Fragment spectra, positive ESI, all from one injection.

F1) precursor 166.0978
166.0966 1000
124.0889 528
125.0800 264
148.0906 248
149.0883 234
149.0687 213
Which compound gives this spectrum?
Ion C8H12N3O+, likely [M+H]+ of C8H11N3O; structure open. It comes off at 594 s.

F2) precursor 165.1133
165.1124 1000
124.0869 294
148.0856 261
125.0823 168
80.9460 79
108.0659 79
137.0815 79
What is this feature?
Tentative composition C8H13N4+. This scan alone may not settle the call. It comes off at 597 s.
Assigned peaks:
  m/z 124.0869 C6H10N3+ (loss of C2H3N)
  m/z 125.0823 C5H9N4+ (loss of C3H4)
  m/z 137.0815 C6H9N4+ (loss of C2H4)
  m/z 165.1124 C8H13N4+ precursor

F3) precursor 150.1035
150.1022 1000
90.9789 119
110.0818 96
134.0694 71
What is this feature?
Tentative composition C8H12N3+. This scan alone may not settle the call. It comes off at 597 s.

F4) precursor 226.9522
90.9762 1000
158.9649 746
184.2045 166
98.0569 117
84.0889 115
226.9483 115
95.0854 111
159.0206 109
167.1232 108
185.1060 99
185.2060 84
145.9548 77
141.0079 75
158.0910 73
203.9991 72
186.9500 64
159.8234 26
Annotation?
Reads as salt cluster ion (C3H3O6Na4+). It comes off at 598 s.

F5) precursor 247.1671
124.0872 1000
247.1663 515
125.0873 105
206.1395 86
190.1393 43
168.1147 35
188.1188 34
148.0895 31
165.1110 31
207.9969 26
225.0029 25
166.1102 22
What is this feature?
Tentative composition C12H19N6+. This scan alone may not settle the call. It comes off at 598 s.
Assigned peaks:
  m/z 124.0872 C6H10N3+ (loss of C6H9N3)
  m/z 206.1395 C10H16N5+ (loss of C2H3N)
  m/z 247.1663 C12H19N6+ precursor

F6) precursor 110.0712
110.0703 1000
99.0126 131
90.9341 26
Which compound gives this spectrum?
Tentative composition C5H8N3+. This scan alone may not settle the call. It comes off at 599 s.

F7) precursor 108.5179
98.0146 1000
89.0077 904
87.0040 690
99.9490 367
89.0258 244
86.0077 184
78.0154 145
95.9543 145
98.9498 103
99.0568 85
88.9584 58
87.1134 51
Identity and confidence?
Likely inorganic or metal-containing ion. This scan alone may not settle the call. It comes off at 600 s.

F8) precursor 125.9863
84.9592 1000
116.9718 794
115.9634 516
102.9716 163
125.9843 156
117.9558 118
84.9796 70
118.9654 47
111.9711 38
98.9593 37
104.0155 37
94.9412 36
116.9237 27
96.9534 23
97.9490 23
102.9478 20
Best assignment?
Likely inorganic or metal-containing ion. It comes off at 600 s.

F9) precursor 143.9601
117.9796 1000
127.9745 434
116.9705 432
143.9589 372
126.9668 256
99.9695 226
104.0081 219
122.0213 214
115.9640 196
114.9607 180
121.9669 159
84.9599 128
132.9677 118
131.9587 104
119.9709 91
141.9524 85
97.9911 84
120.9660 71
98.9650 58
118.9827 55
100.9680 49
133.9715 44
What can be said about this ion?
Likely inorganic or metal-containing ion. It comes off at 600 s.

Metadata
Source: Homo sapiens
Instrument: maXis
Sample metadata: clinical group: healthy, caries free; method: C18 reverse phase, ESI positive, maXis; extract: methanol-water (4:1); material: saliva; dentition stage: Primary
Project: Children Saliva
